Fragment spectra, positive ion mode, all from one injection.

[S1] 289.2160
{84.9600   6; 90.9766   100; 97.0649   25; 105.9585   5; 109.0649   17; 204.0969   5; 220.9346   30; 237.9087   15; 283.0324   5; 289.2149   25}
No formula scored well. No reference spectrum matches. Eluted at 7.5 min.

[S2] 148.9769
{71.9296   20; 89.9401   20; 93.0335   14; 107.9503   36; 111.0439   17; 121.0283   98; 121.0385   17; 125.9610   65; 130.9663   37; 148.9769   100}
Likely iron adduct ion: FeC2H7NO3+. Eluted at 7.6 min.

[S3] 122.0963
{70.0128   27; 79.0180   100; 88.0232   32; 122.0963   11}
Tentative composition C8H12N+. Some main peaks are unassigned, so the spectrum may be mixed. Eluted at 7.5 min.

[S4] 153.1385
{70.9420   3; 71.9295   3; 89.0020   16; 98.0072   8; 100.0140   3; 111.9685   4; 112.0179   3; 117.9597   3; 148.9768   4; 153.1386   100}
No formula scored well. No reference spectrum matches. Eluted at 7.5 min.

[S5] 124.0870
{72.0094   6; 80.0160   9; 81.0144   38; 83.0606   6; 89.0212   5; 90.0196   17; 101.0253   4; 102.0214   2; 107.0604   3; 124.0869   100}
Ion C6H10N3+, likely [M+H]+ of C6H9N3; structure open. Eluted at 7.7 min.

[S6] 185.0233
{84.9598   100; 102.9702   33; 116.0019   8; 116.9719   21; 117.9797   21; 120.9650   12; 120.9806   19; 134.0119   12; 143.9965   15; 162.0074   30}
Likely calcium adduct ion: CaC5H9N2O3+. Eluted at 7.8 min.

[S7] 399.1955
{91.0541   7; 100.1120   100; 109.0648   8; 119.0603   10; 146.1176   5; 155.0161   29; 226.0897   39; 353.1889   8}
Ranked ion formulas (unconfirmed): C19H31N2O5S+ 0.31. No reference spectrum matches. Eluted at 7.7 min.

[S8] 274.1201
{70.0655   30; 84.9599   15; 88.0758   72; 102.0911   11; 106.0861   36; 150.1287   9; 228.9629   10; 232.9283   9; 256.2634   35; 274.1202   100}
The ion is C17H17NNaO+. Another ion of the same compound would help confirm this. Eluted at 7.5 min.

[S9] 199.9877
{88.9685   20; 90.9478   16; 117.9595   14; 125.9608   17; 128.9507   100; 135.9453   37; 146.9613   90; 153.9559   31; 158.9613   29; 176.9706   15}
Reads as inorganic or metal-containing ion. Eluted at 7.7 min.

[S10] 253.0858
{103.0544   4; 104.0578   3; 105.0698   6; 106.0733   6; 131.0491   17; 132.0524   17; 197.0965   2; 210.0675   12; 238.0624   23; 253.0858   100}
Tentative composition C16H13O3+. Eluted at 7.5 min.
Peak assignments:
  103.0544 C8H7+ (C8H6O3 lost)
  105.0698 C8H9+ (C8H4O3 lost)
  131.0491 C9H7O+ (C7H6O2 lost)
  197.0965 C14H13O+ (C2O2 lost)
  210.0675 C14H10O2+•
  238.0624 C15H10O3+•
  253.0858 C16H13O3+ (precursor)

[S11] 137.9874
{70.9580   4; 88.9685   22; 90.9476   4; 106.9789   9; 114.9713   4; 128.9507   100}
Reads as inorganic or metal-containing ion. Eluted at 7.4 min.

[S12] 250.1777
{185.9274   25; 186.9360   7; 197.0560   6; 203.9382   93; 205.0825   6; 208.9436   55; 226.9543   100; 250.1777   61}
Reads as inorganic or metal-containing ion. Eluted at 7.7 min.

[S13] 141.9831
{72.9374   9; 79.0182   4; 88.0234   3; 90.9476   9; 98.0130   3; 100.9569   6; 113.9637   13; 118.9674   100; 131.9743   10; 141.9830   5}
Reads as inorganic or metal-containing ion. Eluted at 7.7 min.

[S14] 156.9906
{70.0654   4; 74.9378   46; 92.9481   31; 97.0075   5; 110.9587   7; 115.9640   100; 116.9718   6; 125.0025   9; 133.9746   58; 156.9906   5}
Reads as inorganic or metal-containing ion. Eluted at 7.7 min.

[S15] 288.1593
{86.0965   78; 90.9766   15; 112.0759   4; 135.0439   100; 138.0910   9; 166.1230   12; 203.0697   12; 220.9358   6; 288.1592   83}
Likely Piperanine, O=C(C=CCCc1ccc2c(c1)OCO2)N1CCCCC1 (C17H21NO3, [M+H]+). Likely class: Benzodioxoles. Eluted at 7.8 min.
Peak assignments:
  86.0965 C5H12N+ from *N1CCCCC1
  112.0759 C6H10NO+ from *C(=O)N1CCCCC1
  135.0439 C8H7O2+ methylenedioxybenzyl or methoxybenzoyl
  138.0910 C8H12NO+ from *C=CC(=O)N1CCCCC1
  166.1230 C10H16NO+ from *CCC=CC(=O)N1CCCCC1
  203.0697 C12H11O3+ from *C(=O)C=CCCc1ccc2c(c1)OCO2
  288.1592 C17H22NO3+ (precursor)
Structure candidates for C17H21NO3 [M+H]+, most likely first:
  Piperanine, O=C(C=CCCc1ccc2c(c1)OCO2)N1CCCCC1, p=83%
  not listed, p=17%

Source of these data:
MS platform: Q Exactive
Preparation in this study: Natural products mixture analysed on a Q Exactive with a 10 cm C18 column.
Study design: A mixture of natural products from the NIH collection was analysed by LC-MS on a Q Exactive.
Method: Q Exactive, C18 column 10 cm
Material: NIH natural products mixture
Data set: NIH NP mixture UV
MassIVE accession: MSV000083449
